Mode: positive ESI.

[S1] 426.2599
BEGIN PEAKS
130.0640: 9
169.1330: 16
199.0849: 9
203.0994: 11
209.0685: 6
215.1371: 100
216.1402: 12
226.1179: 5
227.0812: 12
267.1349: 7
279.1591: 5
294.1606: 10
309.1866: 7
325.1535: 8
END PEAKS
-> Tentative composition C21H36N3O6+. This scan alone may not settle the call. Confidence 0.68. RT = 435 s.
Assigned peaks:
- m/z 130.0640 C9H8N+
- m/z 199.0849 C12H11N2O+
- m/z 203.0994 C8H15N2O4+
- m/z 209.0685 C13H9N2O+
- m/z 215.1371 C10H19N2O3+
- m/z 267.1349 C18H19O2+ (loss of C3H17N3O4)

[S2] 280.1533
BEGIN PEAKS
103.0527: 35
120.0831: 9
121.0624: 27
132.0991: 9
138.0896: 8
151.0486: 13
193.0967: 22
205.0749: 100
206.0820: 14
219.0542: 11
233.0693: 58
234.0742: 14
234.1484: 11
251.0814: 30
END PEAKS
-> Tentative composition C15H22NO4+. RT = 431 s

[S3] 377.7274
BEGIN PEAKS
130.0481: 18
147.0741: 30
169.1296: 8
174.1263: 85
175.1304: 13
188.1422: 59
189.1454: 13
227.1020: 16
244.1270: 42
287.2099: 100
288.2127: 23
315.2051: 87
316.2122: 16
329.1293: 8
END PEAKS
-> Small ions: 174.1263 C12H16N+, 147.0741 C5H11N2O3+, 130.0481 C5H8NO3+. RT = 438 s

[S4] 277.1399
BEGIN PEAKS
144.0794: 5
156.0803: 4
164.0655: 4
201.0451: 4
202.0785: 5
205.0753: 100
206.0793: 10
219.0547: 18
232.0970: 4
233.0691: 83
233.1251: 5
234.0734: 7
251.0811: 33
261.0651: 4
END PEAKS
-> Composition C14H22NaO4+; not identified further. Another ion of the same compound would help confirm this. Much of the strong signal is not assigned to this ion. RT = 429 s

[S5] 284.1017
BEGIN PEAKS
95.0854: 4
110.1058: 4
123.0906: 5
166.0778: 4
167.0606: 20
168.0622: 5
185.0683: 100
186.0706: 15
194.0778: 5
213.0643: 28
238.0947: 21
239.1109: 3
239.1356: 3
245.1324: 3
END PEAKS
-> Ion C15H14N3O3+, likely [M+H]+ of C15H13N3O3; structure open. This scan alone may not settle the call. Confidence 0.70. RT = 489 s.
Assigned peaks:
- m/z 185.0683 C11H9N2O+ (loss of C4H5NO2)
- m/z 213.0643 C12H9N2O2+ (loss of C3H5NO)
- m/z 238.0947 C14H12N3O+ (loss of CH2O2)

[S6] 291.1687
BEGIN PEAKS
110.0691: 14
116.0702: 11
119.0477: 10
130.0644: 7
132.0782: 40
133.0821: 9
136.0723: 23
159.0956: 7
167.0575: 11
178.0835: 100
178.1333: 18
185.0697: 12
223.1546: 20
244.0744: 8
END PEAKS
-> Ion C16H23N2O3+, likely [M+H]+ of C16H22N2O3; structure open. This scan alone may not settle the call. Confidence 0.90. RT = 437 s.
Assigned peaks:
- m/z 116.0702 C5H10NO2+ (loss of C11H13NO)
- m/z 119.0477 C8H7O+ (loss of C8H16N2O2)
- m/z 130.0644 C9H8N+ (loss of C7H15NO3)
- m/z 178.0835 C10H12NO2+ (loss of C6H11NO)
- m/z 178.1333 C12H18O+•
- m/z 223.1546 C13H21NO2+•

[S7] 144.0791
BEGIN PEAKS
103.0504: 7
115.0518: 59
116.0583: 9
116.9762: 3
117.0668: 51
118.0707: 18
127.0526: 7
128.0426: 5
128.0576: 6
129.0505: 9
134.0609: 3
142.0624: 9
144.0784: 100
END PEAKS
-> Neutral losses: NH3 to 127.0526, HCN to 117.0668. Small ions: 127.0526 C10H7+. RT = 476 s

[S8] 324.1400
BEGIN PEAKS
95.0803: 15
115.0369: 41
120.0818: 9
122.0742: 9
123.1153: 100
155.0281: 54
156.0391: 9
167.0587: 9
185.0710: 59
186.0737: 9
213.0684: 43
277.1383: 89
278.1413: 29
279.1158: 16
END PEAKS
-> Composition C14H23NNaO6+; not identified further. This scan alone may not settle the call. RT = 459 s

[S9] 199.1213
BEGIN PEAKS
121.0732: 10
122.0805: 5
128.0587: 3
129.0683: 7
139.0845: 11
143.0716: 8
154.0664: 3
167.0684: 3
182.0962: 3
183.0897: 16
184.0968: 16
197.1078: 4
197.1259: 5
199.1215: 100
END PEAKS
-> Composition C13H15N2+; not identified further. This scan alone may not settle the call. RT = 427 s

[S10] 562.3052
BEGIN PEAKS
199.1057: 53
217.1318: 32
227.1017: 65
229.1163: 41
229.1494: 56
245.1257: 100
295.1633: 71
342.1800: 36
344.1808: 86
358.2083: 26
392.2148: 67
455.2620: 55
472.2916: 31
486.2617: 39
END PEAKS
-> No annotation. RT = 447 s

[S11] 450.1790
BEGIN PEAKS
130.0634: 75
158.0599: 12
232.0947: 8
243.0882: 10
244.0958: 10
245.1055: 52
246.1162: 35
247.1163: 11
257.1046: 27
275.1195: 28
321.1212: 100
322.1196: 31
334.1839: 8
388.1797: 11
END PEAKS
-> Small ions: 130.0634 C9H8N+. Often a marker: 130.0634 (indole methylene); isomers are possible. RT = 495 s

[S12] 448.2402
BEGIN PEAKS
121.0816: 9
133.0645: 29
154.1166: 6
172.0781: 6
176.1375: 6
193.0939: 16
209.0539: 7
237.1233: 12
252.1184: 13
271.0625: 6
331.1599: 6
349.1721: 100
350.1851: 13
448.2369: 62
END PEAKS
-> Tentative composition C21H35N3NaO6+. Another ion of the same compound would help confirm this. Confidence 0.64. RT = 435 s.
Assigned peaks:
- m/z 133.0645 C9H9O+
- m/z 176.1375 C7H18N3O2+
- m/z 193.0939 C8H14N2NaO2+
- m/z 209.0539 C9H9N2O4+
- m/z 237.1233 C15H18NaO+
- m/z 252.1184 C11H19NNaO4+ (loss of C10H16N2O2)
- m/z 331.1599 C16H24N2NaO4+ (loss of C5H11NO2)
- m/z 448.2369 precursor

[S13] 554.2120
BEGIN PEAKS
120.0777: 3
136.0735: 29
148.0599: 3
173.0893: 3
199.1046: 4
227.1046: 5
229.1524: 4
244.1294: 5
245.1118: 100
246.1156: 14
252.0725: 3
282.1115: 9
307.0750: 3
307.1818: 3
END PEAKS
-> Tentative composition C28H32N3O9+. This scan alone may not settle the call. Confidence 0.73. RT = 423 s.
Assigned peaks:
- m/z 136.0735 C8H10NO+
- m/z 199.1046 C9H15N2O3+
- m/z 227.1046 C15H15O2+
- m/z 229.1524 C11H21N2O3+
- m/z 244.1294 C15H18NO2+
- m/z 245.1118 C10H17N2O5+
- m/z 282.1115 C17H16NO3+

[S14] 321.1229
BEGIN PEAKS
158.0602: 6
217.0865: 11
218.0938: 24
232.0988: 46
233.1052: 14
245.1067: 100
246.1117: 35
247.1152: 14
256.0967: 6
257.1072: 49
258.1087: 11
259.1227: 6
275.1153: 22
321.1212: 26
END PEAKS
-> Neutral losses: CH2O2 to 275.1153. Formula candidates: C16H18FN2O4+ 0.39. RT = 443 s

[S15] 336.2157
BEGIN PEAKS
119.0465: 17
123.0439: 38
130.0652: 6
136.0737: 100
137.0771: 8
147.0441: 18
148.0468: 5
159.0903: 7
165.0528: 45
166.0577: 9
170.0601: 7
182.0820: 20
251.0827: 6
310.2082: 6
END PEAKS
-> [M+H]+ of C19H29NO4; a weak lead is C10:0 N-Acyl Tyrosine, CCCCCCCCCC(=O)NC(Cc1ccc(O)cc1)C(=O)O or something close to it. This scan alone may not settle the call. Confidence 0.69. RT = 492 s.
Assigned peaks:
- m/z 136.0737 C8H10NO+
- m/z 165.0528 C9H9O3+ (loss of C10H21NO)
Chance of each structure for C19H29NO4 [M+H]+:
- C10:0 N-Acyl Tyrosine, CCCCCCCCCC(=O)NC(Cc1ccc(O)cc1)C(=O)O, p=0.39
- not listed, p=0.61

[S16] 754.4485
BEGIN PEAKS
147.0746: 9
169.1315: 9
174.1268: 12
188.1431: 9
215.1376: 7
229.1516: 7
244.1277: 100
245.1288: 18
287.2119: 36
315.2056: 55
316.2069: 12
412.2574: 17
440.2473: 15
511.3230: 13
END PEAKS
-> Small ions: 174.1268 C12H16N+, 147.0746 C5H11N2O3+. RT = 439 s

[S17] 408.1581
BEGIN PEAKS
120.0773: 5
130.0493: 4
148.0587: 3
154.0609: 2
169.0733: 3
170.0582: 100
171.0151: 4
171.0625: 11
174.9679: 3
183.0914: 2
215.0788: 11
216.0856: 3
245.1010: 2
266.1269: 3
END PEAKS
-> Formula candidates: C19H26N3O5S+ 0.29. RT = 492 s

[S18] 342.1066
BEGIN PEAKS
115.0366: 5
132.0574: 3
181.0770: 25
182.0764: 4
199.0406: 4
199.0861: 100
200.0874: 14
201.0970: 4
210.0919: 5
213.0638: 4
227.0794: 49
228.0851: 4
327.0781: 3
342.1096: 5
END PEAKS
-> Tentative composition C17H16N3O5+. This scan alone may not settle the call. RT = 496 s

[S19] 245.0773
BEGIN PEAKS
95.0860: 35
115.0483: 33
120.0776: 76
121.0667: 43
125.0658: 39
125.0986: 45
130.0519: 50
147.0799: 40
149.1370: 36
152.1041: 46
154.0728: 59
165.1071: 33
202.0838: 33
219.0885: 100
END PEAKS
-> Tentative composition C12H14NaO4+. This scan alone may not settle the call. Much of the strong signal is not assigned to this ion. RT = 438 s

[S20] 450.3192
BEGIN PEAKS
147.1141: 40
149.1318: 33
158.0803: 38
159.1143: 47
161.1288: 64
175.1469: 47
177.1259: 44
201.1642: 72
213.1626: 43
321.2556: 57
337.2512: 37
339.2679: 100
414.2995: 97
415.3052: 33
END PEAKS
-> Composition C26H44NO5+; not identified further. Likely class: Steroids and steroid derivatives. Confidence 1.00. RT = 446 s.
Assigned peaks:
- m/z 149.1318 C11H17+
- m/z 158.0803 C7H12NO3+
- m/z 159.1143 C12H15+
- m/z 175.1469 C13H19+
- m/z 177.1259 C12H17O+
- m/z 213.1626 C16H21+
- m/z 321.2556 C24H33+ (loss of C2H11NO5)
- m/z 337.2512 C24H33O+ (loss of C2H11NO4)

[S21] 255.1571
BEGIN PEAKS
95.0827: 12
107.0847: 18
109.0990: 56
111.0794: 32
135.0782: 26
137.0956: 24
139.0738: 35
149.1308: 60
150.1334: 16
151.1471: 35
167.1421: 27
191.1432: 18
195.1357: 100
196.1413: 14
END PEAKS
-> Ion C14H23O4+, likely [M+H]+ of C14H22O4; structure open. Confidence 0.87. RT = 427 s.
Assigned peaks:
- m/z 107.0847 C8H11+ (loss of C6H12O4)
- m/z 111.0794 C7H11O+ (loss of C7H12O3)
- m/z 135.0782 C9H11O+ (loss of C5H12O3)
- m/z 137.0956 C9H13O+ (loss of C5H10O3)
- m/z 139.0738 C8H11O2+ (loss of C6H12O2)
- m/z 149.1308 C11H17+ (loss of C3H6O4)
- m/z 151.1471 C11H19+ (loss of C3H4O4)
- m/z 167.1421 C11H19O+ (loss of C3H4O3)
- m/z 195.1357 C12H19O2+ (loss of C2H4O2)

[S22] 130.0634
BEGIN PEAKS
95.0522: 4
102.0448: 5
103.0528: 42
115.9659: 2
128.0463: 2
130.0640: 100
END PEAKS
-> Neutral losses: HCN to 103.0528. Small ions: 103.0528 C8H7+. RT = 467 s

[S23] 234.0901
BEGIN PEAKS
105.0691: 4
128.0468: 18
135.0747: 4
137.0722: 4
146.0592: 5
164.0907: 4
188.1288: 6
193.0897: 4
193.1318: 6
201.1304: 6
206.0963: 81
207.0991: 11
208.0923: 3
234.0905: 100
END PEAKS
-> Tentative composition C16H12NO+. This spectrum alone may not be enough to confirm it. RT = 500 s

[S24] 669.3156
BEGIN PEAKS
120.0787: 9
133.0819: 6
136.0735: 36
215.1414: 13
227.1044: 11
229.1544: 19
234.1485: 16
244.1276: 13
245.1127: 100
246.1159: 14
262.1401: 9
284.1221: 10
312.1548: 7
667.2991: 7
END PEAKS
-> Tentative composition C39H45N2O8+. This scan alone may not settle the call. RT = 436 s

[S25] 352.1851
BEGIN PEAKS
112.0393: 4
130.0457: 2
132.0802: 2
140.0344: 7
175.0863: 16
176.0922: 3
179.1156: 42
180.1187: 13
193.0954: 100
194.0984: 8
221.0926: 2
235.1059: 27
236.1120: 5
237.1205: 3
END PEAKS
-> Tentative composition C17H26N3O5+. Confidence 0.79. RT = 442 s.
Assigned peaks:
- m/z 179.1156 C10H15N2O+ (loss of C7H11NO4)
- m/z 193.0954 C10H13N2O2+ (loss of C7H13NO3)
- m/z 235.1059 C12H15N2O3+ (loss of C5H11NO2)

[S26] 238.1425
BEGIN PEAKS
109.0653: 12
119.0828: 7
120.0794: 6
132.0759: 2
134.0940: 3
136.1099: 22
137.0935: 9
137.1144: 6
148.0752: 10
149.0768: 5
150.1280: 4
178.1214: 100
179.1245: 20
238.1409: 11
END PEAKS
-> Ion C13H20NO3+, likely [M+H]+ of C13H19NO3; structure open. This scan alone may not settle the call. Confidence 0.83. RT = 435 s.
Assigned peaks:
- m/z 120.0794 C8H10N+ (loss of C5H10O3)
- m/z 136.1099 C9H14N+ (loss of C4H6O3)
- m/z 148.0752 C9H10NO+ (loss of C4H10O2)
- m/z 178.1214 C11H16NO+ (loss of C2H4O2)
- m/z 238.1409 precursor

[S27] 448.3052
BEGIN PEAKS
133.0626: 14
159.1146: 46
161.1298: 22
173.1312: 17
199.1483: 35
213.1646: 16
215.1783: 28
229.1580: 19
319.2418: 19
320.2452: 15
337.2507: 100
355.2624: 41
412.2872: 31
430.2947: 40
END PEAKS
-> Composition C26H42NO5+; not identified further. Likely class: Steroids and steroid derivatives. This scan alone may not settle the call. Confidence 0.98. RT = 450 s.
Assigned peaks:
- m/z 133.0626 C9H9O+
- m/z 159.1146 C12H15+
- m/z 173.1312 C13H17+
- m/z 215.1783 C16H23+
- m/z 320.2452 C24H32+•
- m/z 337.2507 C24H33O+ (loss of C2H9NO4)
Chance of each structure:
- glycohyocholic acid, CC(CCC(=O)NCC(=O)O)C1CCC2C3C(O)C(O)C4CC(O)CCC4(C)C3CCC12C as [M+H-H2O]+, p=0.07
- 7-oxo-glycolithocholate, CC(CCC(=O)NCC(=O)O)C1CCC2C3C(=O)CC4CC(O)CCC4(C)C3CCC12C as [M+H]+, p=0.03
- not listed, p=0.90

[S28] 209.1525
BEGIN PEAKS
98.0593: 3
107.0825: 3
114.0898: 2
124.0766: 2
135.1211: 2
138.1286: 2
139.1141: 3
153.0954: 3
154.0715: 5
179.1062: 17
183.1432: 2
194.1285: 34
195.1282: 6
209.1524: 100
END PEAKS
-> Ion C13H21O2+, likely [M+H]+ of C13H20O2; structure open. This scan alone may not settle the call. Confidence 0.73. RT = 477 s.
Assigned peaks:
- m/z 194.1285 C12H18O2+•
- m/z 209.1524 precursor

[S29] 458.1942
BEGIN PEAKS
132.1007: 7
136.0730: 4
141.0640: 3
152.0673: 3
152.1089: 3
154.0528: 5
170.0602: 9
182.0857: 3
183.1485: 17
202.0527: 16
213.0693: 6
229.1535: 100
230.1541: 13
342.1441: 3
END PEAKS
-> Tentative composition C20H32N3O7S+. Confidence 0.60. RT = 480 s.
Assigned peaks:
- m/z 132.1007 C6H14NO2+
- m/z 154.0528 C4H12NO3S+
- m/z 183.1485 C10H19N2O+
- m/z 202.0527 C11H10N2S+•
- m/z 213.0693 C5H13N2O7+
- m/z 229.1535 C11H21N2O3+

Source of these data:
Sample origin: Staphylococcus aureus
Instrument: maXis
Sample: setting: anaerobic culture; treatment: monoculture; strain: JE2; method: C18 reversed phase, ESI positive, maXis Q-TOF; medium: BHI liquid medium; material: culture supernatant XAD16 extract
Data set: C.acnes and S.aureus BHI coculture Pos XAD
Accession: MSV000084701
